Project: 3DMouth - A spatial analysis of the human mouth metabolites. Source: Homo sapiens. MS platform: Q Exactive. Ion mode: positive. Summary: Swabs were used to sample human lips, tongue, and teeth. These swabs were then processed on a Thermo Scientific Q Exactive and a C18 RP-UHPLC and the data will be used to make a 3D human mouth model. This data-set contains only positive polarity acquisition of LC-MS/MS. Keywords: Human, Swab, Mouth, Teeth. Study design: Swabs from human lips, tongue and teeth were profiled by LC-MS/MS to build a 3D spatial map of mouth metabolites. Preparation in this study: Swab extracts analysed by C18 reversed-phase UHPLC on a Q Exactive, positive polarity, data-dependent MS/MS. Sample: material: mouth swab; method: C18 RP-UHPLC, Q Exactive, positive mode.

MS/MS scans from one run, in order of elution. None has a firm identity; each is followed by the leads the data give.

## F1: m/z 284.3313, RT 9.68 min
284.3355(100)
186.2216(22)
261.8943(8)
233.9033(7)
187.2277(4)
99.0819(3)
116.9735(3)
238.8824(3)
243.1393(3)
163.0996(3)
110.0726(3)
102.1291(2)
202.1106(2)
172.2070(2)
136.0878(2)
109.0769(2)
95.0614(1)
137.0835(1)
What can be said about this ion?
Best ion formula, uncertain: C19H42N+. This scan alone may not settle the call.

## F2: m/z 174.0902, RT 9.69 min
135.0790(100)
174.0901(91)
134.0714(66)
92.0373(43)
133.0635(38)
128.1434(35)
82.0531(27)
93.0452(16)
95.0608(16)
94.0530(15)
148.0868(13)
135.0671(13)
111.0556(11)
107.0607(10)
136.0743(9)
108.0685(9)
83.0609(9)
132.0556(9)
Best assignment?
No confident formula. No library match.

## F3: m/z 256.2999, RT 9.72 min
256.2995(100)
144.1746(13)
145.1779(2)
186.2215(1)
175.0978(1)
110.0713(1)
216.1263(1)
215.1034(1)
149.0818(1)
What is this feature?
Ion formula C17H38N+; adduct and structure open. This scan alone may not settle the call. (p = 0.98).
Annotated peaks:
144.1746: C9H22N+ (C8H16 lost)
186.2215: C12H28N+ (C5H10 lost)
256.2995: precursor

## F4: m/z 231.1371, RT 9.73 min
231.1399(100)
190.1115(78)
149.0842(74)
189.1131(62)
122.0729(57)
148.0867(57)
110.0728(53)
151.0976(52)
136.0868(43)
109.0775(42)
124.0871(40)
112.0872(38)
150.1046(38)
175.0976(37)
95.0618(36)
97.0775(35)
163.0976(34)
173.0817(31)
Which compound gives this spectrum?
By mass alone: 109.0775 C6H9N2+, 97.0775 C5H9N2+, 95.0618 C5H7N2+. Candidate ion formulas, none certain: C11H15N6+ 0.14. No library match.

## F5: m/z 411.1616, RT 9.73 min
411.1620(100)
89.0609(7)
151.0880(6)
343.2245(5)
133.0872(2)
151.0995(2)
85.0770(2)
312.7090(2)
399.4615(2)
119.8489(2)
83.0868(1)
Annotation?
Best ion formula, uncertain: C18H28NaO9+. Another ion of the same compound would help confirm this.

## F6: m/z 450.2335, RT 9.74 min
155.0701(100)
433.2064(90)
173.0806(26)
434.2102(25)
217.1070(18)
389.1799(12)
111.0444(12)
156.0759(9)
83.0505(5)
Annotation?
[M+NH4]+ of C20H32O10, probably 1,4,7,14,17,20-hexaoxacyclohexacosane-8,13,21,26-tetrone, O=C1CCCCC(=O)OCCOCCOC(=O)CCCCC(=O)OCCOCCO1. Likely class: Carboxylic acids and derivatives. (p = 0.74).
Annotated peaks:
83.0505: C5H7O+
111.0444: C6H7O2+
155.0701: C8H11O3+
173.0806: C8H13O4+
217.1070: C10H17O5+
389.1799: C18H29O9+ (C2H7NO lost)
433.2064: C20H33O10+ (NH3 lost)
Chance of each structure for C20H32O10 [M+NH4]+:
0.74 1,4,7,14,17,20-hexaoxacyclohexacosane-8,13,21,26-tetrone, O=C1CCCCC(=O)OCCOCCOC(=O)CCCCC(=O)OCCOCCO1
0.26 none of these

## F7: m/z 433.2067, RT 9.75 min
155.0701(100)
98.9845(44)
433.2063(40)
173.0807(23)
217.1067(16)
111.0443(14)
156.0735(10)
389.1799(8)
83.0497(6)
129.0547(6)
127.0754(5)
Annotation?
[M+H]+ of C20H32O10; best candidate, uncertain: 1,4,7,14,17,20-hexaoxacyclohexacosane-8,13,21,26-tetrone, O=C1CCCCC(=O)OCCOCCOC(=O)CCCCC(=O)OCCOCCO1. Likely class: Carboxylic acids and derivatives. (p = 0.65).
Annotated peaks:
83.0497: C5H7O+
111.0443: C6H7O2+
127.0754: C7H11O2+
129.0547: C6H9O3+
155.0701: C8H11O3+
173.0807: C8H13O4+
217.1067: C10H17O5+
389.1799: C18H29O9+ (C2H4O lost)
433.2063: precursor
Chance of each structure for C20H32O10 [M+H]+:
0.65 1,4,7,14,17,20-hexaoxacyclohexacosane-8,13,21,26-tetrone, O=C1CCCCC(=O)OCCOCCOC(=O)CCCCC(=O)OCCOCCO1
0.35 none of these

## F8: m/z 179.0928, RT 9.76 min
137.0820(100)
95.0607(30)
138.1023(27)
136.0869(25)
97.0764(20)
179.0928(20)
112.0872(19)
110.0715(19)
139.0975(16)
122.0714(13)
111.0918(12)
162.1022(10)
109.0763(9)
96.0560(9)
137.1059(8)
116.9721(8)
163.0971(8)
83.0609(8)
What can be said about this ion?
Ion C8H11N4O+, likely [M+H]+ of C8H10N4O; structure open. (p = 0.85).
Annotated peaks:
83.0609: C4H7N2+ (C4H4N2O lost)
95.0607: C5H7N2+ (C3H4N2O lost)
96.0560: C4H6N3+ (C4H5NO lost)
97.0764: C5H9N2+ (C3H2N2O lost)
109.0763: C6H9N2+ (C2H2N2O lost)
110.0715: C5H8N3+ (C3H3NO lost)
111.0918: C6H11N2+ (C2N2O lost)
112.0872: C5H10N3+ (C3HNO lost)
122.0714: C6H8N3+ (C2H3NO lost)
136.0869: C7H10N3+ (HNCO lost)
137.0820: C6H9N4+ (C2H2O lost)
179.0928: precursor
